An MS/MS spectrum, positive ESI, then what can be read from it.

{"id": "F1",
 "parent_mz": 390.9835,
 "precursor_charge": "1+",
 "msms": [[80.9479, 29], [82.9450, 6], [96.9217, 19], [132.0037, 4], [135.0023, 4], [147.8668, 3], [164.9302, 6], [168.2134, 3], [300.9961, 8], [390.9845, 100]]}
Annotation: Likely inorganic or metal-containing ion. Estimated probability 0.80. Eluted at 0.3 min.

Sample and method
Organism or sample type: Homo sapiens
Instrument: Q Exactive
Sample: time: Visit1; method: C18 positive mode Q Exactive; sampling clock time: 8:05; extract: methanol-water (4:1); material: blood plasma; clinical group: healthy baseline
Project: ONR Primary - Human-Plasma
Keywords: GNPS, metabolomics, sleep, humans
